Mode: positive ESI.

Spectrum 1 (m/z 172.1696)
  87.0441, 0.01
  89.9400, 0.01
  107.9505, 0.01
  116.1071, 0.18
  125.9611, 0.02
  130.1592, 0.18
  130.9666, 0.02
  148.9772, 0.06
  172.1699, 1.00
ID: [M+H]+ of C10H21NO; best candidate, uncertain: N,N-Dibutylacetamide, CCCCN(CCCC)C(C)=O. Confidence 0.65. RT 8.3 min.
Chance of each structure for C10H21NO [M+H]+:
N,N-Dibutylacetamide, CCCCN(CCCC)C(C)=O 65%
none of these 35%
Fragment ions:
m/z 116.1071 C6H14NO+ loss of C4H8
m/z 130.1592 C8H20N+ loss of C2H2O
m/z 172.1699 precursor

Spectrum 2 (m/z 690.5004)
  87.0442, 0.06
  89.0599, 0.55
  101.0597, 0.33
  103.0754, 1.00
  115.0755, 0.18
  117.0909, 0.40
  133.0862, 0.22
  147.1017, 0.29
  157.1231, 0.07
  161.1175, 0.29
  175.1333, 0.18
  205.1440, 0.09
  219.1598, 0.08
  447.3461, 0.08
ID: Likely formula C33H68O13 ([M+NH4]+, ion C33H72NO13+). Confidence 0.76. RT 8.3 min.
Fragment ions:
m/z 87.0442 C4H7O2+
m/z 89.0599 C4H9O2+
m/z 101.0597 C5H9O2+
m/z 103.0754 C5H11O2+
m/z 115.0755 C6H11O2+
m/z 117.0909 C6H13O2+
m/z 133.0862 C6H13O3+
m/z 147.1017 C7H15O3+
m/z 157.1231 C9H17O2+
m/z 161.1175 C8H17O3+
m/z 175.1333 C9H19O3+
m/z 205.1440 C10H21O4+
m/z 219.1598 C11H23O4+

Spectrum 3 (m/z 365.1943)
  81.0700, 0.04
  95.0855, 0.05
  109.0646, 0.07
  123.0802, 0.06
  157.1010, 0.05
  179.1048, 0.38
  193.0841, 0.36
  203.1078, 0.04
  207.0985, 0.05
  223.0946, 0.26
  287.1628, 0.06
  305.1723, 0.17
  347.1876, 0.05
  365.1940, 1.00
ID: Likely formula C18H30O6 ([M+Na]+, ion C18H30NaO6+). Confidence 0.76. RT 8.4 min.
Fragment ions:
m/z 81.0700 C6H9+
m/z 95.0855 C7H11+
m/z 109.0646 C7H9O+
m/z 123.0802 C8H11O+
m/z 157.1010 C12H13+
m/z 179.1048 C9H16NaO2+ loss of C9H14O4
m/z 193.0841 C9H14NaO3+ loss of C9H16O3
m/z 223.0946 C10H16NaO4+ loss of C8H14O2
m/z 287.1628 C16H24NaO3+ loss of C2H6O3
m/z 305.1723 C16H26NaO4+ loss of C2H4O2
m/z 365.1940 precursor

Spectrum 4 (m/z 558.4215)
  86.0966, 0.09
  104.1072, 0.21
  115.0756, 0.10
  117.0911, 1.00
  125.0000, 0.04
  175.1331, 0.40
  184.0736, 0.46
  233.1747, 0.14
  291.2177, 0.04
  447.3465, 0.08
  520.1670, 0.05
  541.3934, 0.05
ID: Small ions: 117.0911 C6H13O2+, 115.0756 C6H11O2+, 104.1072 C5H14NO+, 86.0966 C5H12N+. Possible markers: 104.1072 (choline). No formula scored well. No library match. RT 8.4 min.

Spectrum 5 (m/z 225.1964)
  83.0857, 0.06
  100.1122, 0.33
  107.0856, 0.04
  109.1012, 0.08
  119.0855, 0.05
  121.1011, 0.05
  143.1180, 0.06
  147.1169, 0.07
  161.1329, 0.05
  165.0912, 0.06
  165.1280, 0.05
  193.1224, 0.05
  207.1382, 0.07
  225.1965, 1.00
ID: [M+H]+ of C13H24N2O; best candidate, uncertain: Dicyclohexylurea, O=C(NC1CCCCC1)NC1CCCCC1. Confidence 0.69. RT 8.5 min.
Chance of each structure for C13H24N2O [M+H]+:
Dicyclohexylurea, O=C(NC1CCCCC1)NC1CCCCC1 69%
none of these 31%
Fragment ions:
m/z 83.0857 C6H11+ loss of C7H14N2O
m/z 100.1122 C6H14N+ loss of C7H11NO
m/z 107.0856 C8H11+ loss of C5H14N2O
m/z 109.1012 C8H13+ loss of C5H12N2O
m/z 119.0855 C9H11+ loss of C4H14N2O
m/z 121.1011 C9H13+ loss of C4H12N2O
m/z 143.1180 C7H15N2O+ loss of C6H10
m/z 147.1169 C11H15+ loss of C2H10N2O
m/z 161.1329 C12H17+ loss of CH8N2O
m/z 165.1280 C11H17O+ loss of C2H8N2
m/z 225.1965 precursor

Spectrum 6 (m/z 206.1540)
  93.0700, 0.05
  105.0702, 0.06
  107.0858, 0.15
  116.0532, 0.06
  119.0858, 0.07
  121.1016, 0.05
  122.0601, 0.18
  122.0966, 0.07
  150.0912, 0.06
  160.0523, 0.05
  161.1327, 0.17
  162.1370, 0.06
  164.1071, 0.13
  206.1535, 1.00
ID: Likely formula C13H19NO ([M+H]+, ion C13H20NO+). Confidence 0.81. RT 8.5 min.
Fragment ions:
m/z 93.0700 C7H9+ loss of C6H11NO
m/z 105.0702 C8H9+ loss of C5H11NO
m/z 107.0858 C8H11+ loss of C5H9NO
m/z 119.0858 C9H11+ loss of C4H9NO
m/z 121.1016 C9H13+ loss of C4H7NO
m/z 122.0601 C7H8NO+ loss of C6H12
m/z 122.0966 C8H12N+ loss of C5H8O
m/z 150.0912 C9H12NO+ loss of C4H8
m/z 161.1327 C12H17+ loss of CH3NO
m/z 164.1071 C10H14NO+ loss of C3H6
m/z 206.1535 precursor

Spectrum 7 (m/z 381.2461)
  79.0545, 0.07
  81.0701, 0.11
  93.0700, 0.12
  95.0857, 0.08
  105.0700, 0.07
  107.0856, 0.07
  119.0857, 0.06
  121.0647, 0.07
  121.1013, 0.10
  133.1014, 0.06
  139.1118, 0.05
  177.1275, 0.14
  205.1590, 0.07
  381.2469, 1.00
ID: Candidate ion formulas, none certain: C22H37O3S+ 0.56. Assuming C22H37O3S+: peaks explained: 205.1590 C14H21O+, 177.1275 C12H17O+, 139.1118 C9H15O+, 133.1014 C10H13+, 121.1013 C9H13+, 121.0647 C8H9O+, 119.0857 C9H11+, 107.0856 C8H11+, 105.0700 C8H9+, 95.0857 C7H11+, 93.0700 C7H9+, 81.0701 C6H9+, 79.0545 C6H7+. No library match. RT 8.6 min.

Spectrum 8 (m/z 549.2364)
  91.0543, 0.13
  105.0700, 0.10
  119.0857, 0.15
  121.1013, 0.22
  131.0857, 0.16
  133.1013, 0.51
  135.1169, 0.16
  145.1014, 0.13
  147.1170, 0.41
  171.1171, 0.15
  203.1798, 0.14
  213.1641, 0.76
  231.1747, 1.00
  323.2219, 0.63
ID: A weak lead: SQMG 16:4, C25H40O11S, [M+H]+. Confidence 0.68. RT 8.6 min.
Fragment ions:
m/z 91.0543 C7H7+
m/z 105.0700 C8H9+
m/z 119.0857 C9H11+
m/z 121.1013 C9H13+
m/z 131.0857 C10H11+
m/z 133.1013 C10H13+
m/z 135.1169 C10H15+
m/z 145.1014 C11H13+
m/z 147.1170 C11H15+
m/z 171.1171 C13H15+
m/z 203.1798 C15H23+
m/z 213.1641 C16H21+
m/z 231.1747 C16H23O+
m/z 323.2219 C19H31O4+

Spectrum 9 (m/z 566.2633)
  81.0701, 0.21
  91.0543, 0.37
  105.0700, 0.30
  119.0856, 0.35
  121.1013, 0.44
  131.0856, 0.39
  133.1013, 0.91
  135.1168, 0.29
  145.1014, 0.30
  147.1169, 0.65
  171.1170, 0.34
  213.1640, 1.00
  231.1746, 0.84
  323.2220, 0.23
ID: A weak lead: SQMG 16:4, C25H40O11S, [M+NH4]+. Confidence 0.56. RT 8.6 min.
Fragment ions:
m/z 81.0701 C6H9+
m/z 91.0543 C7H7+
m/z 105.0700 C8H9+
m/z 119.0856 C9H11+
m/z 121.1013 C9H13+
m/z 131.0856 C10H11+
m/z 133.1013 C10H13+
m/z 135.1168 C10H15+
m/z 145.1014 C11H13+
m/z 147.1169 C11H15+
m/z 171.1170 C13H15+
m/z 213.1640 C16H21+
m/z 231.1746 C16H23O+
m/z 323.2220 C19H31O4+

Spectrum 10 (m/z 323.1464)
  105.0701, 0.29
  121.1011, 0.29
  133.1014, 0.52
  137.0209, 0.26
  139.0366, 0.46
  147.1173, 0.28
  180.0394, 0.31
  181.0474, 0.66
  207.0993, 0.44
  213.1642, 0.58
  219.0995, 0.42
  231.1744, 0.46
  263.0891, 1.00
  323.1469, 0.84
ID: Likely formula C15H24O6 ([M+Na]+, ion C15H24NaO6+). Confidence 0.90. RT 8.6 min.
Fragment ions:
m/z 105.0701 C8H9+
m/z 121.1011 C9H13+
m/z 133.1014 C10H13+ loss of C5H11NaO6
m/z 137.0209 C5H6NaO3+ loss of C10H18O3
m/z 139.0366 C5H8NaO3+ loss of C10H16O3
m/z 147.1173 C11H15+ loss of C4H9NaO6
m/z 181.0474 C7H10NaO4+ loss of C8H14O2
m/z 207.0993 C10H16NaO3+ loss of C5H8O3
m/z 219.0995 C11H16NaO3+ loss of C4H8O3
m/z 263.0891 C12H16NaO5+ loss of C3H8O
m/z 323.1469 precursor

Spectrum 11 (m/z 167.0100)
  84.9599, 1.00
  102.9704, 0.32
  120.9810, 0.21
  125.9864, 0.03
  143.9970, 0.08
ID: Reads as calcium adduct ion (CaC3H8N2O2Na+). Confidence 0.86. RT 8.7 min.

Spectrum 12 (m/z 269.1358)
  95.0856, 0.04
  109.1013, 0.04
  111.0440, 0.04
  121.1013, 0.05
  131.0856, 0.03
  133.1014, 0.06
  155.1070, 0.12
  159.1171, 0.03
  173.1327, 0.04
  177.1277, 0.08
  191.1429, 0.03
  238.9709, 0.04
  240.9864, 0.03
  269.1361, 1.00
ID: Small ions: 159.1171 C12H15+, 155.1070 C9H15O2+, 133.1014 C10H13+, 131.0856 C10H11+, 109.1013 C8H13+, 95.0856 C7H11+. No formula scored well. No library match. RT 8.7 min.

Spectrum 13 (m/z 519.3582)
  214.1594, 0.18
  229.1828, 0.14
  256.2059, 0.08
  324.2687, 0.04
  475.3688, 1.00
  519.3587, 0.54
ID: Likely formula C33H46N2O3 ([M+H]+, ion C33H47N2O3+). Confidence 0.73. RT 8.7 min.
Fragment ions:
m/z 214.1594 C15H20N+
m/z 229.1828 C16H23N+•
m/z 256.2059 C18H26N+
m/z 324.2687 C23H34N+ loss of C10H13NO3
m/z 475.3688 C32H47N2O+ loss of CO2
m/z 519.3587 precursor

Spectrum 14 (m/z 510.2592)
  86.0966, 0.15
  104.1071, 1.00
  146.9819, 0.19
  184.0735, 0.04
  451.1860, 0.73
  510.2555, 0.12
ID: Likely the lipid LPC 16:4 (C24H42NO7P, [M+Na]+). Confidence 0.75. RT 8.7 min.
Fragment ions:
m/z 86.0966 C5H12N+
m/z 104.1071 C5H14NO+
m/z 146.9819 C2H5NaO4P+
m/z 451.1860 C21H33NaO7P+ loss of C3H9N
m/z 510.2555 precursor

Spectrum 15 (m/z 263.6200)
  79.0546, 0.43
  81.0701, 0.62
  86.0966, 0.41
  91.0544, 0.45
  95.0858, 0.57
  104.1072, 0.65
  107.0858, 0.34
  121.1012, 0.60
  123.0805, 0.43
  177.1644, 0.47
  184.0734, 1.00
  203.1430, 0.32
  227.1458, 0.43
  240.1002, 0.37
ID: No formula scored well. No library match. RT 8.8 min.

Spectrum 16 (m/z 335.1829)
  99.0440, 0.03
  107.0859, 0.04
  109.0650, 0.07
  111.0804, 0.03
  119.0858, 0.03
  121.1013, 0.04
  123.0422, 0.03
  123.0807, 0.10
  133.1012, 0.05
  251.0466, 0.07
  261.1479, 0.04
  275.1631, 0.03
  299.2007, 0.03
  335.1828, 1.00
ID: Tentative composition C17H28NaO5+. Confidence 0.86. RT 8.9 min.
Chance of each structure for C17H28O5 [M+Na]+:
Arteether, CCOC1OC2OC3(C)CCC4C(C)CCC(C1C)C24OO3 26%
COCC1OC2OC3(C)CCC4C(C)CCC(C1C)C24OO3 4%
none of these 70%
Fragment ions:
m/z 99.0440 C5H7O2+
m/z 107.0859 C8H11+
m/z 109.0650 C7H9O+
m/z 111.0804 C7H11O+
m/z 119.0858 C9H11+
m/z 121.1013 C9H13+
m/z 123.0422 C5H8NaO2+
m/z 123.0807 C8H11O+
m/z 133.1012 C10H13+
m/z 261.1479 C16H21O3+ loss of CH7NaO2
m/z 275.1631 C15H24NaO3+ loss of C2H4O2
m/z 335.1828 precursor

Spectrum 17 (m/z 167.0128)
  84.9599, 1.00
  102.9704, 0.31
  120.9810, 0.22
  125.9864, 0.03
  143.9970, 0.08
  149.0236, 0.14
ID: Reads as inorganic or metal-containing ion. Confidence 0.80. RT 8.9 min.

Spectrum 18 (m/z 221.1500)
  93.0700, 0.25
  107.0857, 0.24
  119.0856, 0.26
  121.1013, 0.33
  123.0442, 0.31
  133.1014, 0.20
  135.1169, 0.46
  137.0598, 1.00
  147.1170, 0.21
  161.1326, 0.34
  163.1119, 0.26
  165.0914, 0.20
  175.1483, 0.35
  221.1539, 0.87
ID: No formula scored well. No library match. RT 9.0 min.

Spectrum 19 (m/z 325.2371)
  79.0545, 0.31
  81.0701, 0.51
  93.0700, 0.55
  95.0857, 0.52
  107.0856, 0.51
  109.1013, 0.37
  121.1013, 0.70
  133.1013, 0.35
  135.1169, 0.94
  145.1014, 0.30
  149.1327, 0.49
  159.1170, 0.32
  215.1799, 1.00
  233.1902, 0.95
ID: Likely the lipid MG 16:3 (C19H32O4, [M+H]+). Confidence 0.88. RT 9.1 min.
Fragment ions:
m/z 79.0545 C6H7+
m/z 81.0701 C6H9+
m/z 93.0700 C7H9+
m/z 95.0857 C7H11+
m/z 107.0856 C8H11+
m/z 109.1013 C8H13+
m/z 121.1013 C9H13+
m/z 133.1013 C10H13+ loss of C9H20O4
m/z 135.1169 C10H15+ loss of C9H18O4
m/z 145.1014 C11H13+ loss of C8H20O4
m/z 149.1327 C11H17+ loss of C8H16O4
m/z 159.1170 C12H15+ loss of C7H18O4
m/z 215.1799 C16H23+ loss of C3H10O4
m/z 233.1902 C16H25O+ loss of C3H8O3

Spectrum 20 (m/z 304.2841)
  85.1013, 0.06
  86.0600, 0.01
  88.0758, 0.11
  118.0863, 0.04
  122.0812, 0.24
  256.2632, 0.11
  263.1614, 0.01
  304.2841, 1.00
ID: [M+H]+ of C17H37NO3; a weak lead is N,N-bis(2-hydroxyethyl)tridecan-1-amine oxide, CCCCCCCCCCCCC[N+]([O-])(CCO)CCO or something close to it. Confidence 0.65. RT 9.1 min.
Chance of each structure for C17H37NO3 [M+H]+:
N,N-bis(2-hydroxyethyl)tridecan-1-amine oxide, CCCCCCCCCCCCC[N+]([O-])(CCO)CCO 65%
none of these 35%
Fragment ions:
m/z 85.1013 C6H13+
m/z 86.0600 C4H8NO+
m/z 88.0758 C4H10NO+
m/z 118.0863 C5H12NO2+ loss of C12H26O
m/z 122.0812 C4H12NO3+ loss of C13H26
m/z 256.2632 C16H34NO+ loss of CH4O2
m/z 304.2841 precursor

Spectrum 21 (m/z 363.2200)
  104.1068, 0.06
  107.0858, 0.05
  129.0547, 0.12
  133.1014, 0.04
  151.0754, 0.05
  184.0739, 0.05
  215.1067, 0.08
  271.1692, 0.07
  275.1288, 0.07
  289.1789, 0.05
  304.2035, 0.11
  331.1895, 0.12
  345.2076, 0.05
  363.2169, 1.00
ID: Small ions: 133.1014 C10H13+, 129.0547 C6H9O3+, 107.0858 C8H11+, 104.1068 C5H14NO+. Possible markers: 104.1068 (choline). No formula scored well. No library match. RT 9.1 min.

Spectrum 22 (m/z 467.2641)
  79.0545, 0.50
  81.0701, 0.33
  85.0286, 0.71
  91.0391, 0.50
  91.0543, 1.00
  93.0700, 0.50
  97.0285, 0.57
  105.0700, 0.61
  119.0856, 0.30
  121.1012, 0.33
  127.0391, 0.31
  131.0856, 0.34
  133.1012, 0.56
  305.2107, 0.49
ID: Likely the lipid MGMG 16:4 (C25H40O9, [M+H-H2O]+). Confidence 0.78. RT 9.2 min.
Fragment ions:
m/z 79.0545 C6H7+
m/z 81.0701 C6H9+
m/z 85.0286 C4H5O2+
m/z 91.0391 C3H7O3+
m/z 91.0543 C7H7+
m/z 93.0700 C7H9+
m/z 97.0285 C5H5O2+
m/z 105.0700 C8H9+
m/z 119.0856 C9H11+
m/z 121.1012 C9H13+
m/z 127.0391 C6H7O3+
m/z 131.0856 C10H11+
m/z 133.1012 C10H13+
m/z 305.2107 C19H29O3+ loss of C6H10O5

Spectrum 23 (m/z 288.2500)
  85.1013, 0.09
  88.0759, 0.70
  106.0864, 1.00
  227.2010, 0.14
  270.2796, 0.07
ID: Small ions: 88.0759 C4H10NO+, 85.1013 C6H13+. No formula scored well. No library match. RT 9.2 min.

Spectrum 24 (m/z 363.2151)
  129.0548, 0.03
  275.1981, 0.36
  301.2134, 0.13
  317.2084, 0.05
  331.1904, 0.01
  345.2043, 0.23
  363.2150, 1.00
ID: Likely formula C19H32O5 ([M+Na]+, ion C19H32NaO5+). Confidence 0.78. RT 9.2 min.
Fragment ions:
m/z 129.0548 C6H9O3+
m/z 275.1981 C16H28NaO2+ loss of C3H4O3
m/z 301.2134 C18H30NaO2+ loss of CH2O3
m/z 317.2084 C18H30NaO3+ loss of CH2O2
m/z 345.2043 C19H30NaO4+ loss of H2O
m/z 363.2150 precursor

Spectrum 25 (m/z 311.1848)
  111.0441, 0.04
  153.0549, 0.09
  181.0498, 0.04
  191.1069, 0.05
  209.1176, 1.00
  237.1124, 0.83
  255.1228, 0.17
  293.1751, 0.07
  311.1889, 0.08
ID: Likely formula C17H26O5 ([M+H]+, ion C17H27O5+). Confidence 0.83. RT 9.3 min.
Fragment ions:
m/z 153.0549 C8H9O3+ loss of C9H18O2
m/z 181.0498 C9H9O4+ loss of C8H18O
m/z 191.1069 C12H15O2+ loss of C5H12O3
m/z 209.1176 C12H17O3+ loss of C5H10O2
m/z 237.1124 C13H17O4+ loss of C4H10O
m/z 255.1228 C13H19O5+ loss of C4H8
m/z 293.1751 C17H25O4+ loss of H2O
m/z 311.1889 precursor

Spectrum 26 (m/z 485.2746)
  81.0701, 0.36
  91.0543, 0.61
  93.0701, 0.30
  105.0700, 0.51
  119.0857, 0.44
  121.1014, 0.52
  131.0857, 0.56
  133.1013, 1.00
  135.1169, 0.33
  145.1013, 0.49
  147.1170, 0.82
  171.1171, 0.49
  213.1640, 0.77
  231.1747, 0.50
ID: A weak lead: MGMG 16:4, C25H40O9, [M+H]+. Confidence 0.60. RT 9.3 min.
Fragment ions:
m/z 81.0701 C6H9+
m/z 91.0543 C7H7+
m/z 93.0701 C7H9+
m/z 105.0700 C8H9+
m/z 119.0857 C9H11+
m/z 121.1014 C9H13+
m/z 131.0857 C10H11+
m/z 133.1013 C10H13+
m/z 135.1169 C10H15+
m/z 145.1013 C11H13+
m/z 147.1170 C11H15+
m/z 171.1171 C13H15+
m/z 213.1640 C16H21+
m/z 231.1747 C16H23O+

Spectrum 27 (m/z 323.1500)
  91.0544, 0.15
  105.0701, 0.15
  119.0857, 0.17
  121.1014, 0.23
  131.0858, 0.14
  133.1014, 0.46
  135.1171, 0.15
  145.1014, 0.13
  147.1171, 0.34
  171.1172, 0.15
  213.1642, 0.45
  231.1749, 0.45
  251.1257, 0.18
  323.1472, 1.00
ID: Precursor loses C6H8O6 to 147.1171. Small ions: 171.1172 C13H15+, 147.1171 C11H15+, 145.1014 C11H13+, 135.1171 C10H15+, 133.1014 C10H13+, 131.0858 C10H11+, 121.1014 C9H13+, 119.0857 C9H11+, 105.0701 C8H9+, 91.0544 C7H7+. Possible markers: 91.0544 (benzyl or tropylium). Candidate ion formulas, none certain: C17H23O6+ 0.50. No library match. RT 9.4 min.

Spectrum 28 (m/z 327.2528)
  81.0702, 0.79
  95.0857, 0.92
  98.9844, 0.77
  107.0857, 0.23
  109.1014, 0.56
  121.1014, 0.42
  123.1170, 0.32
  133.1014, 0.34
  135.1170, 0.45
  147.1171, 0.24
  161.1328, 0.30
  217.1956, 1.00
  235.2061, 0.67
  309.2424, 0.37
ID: A weak lead: MG 16:2, C19H34O4, [M+H]+. Confidence 0.68. RT 9.4 min.
Fragment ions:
m/z 81.0702 C6H9+
m/z 95.0857 C7H11+
m/z 107.0857 C8H11+
m/z 109.1014 C8H13+
m/z 121.1014 C9H13+
m/z 123.1170 C9H15+
m/z 133.1014 C10H13+ loss of C9H22O4
m/z 135.1170 C10H15+ loss of C9H20O4
m/z 147.1171 C11H15+ loss of C8H20O4
m/z 161.1328 C12H17+ loss of C7H18O4
m/z 217.1956 C16H25+ loss of C3H10O4
m/z 235.2061 C16H27O+ loss of C3H8O3
m/z 309.2424 C19H33O3+ loss of H2O

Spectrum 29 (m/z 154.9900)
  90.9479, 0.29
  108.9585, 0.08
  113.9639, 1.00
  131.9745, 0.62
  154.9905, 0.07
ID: Reads as iron adduct ion (FeC4H7N2O+). Confidence 0.92. RT 9.5 min.

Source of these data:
Sample origin: Pseudo-nitzschia multiseries
MS platform: Q-Exactive
Sample: material: culture dissolved organic matter; extract: unfiltered
Dataset: Pseudonitzschia Metabolomes
Keywords: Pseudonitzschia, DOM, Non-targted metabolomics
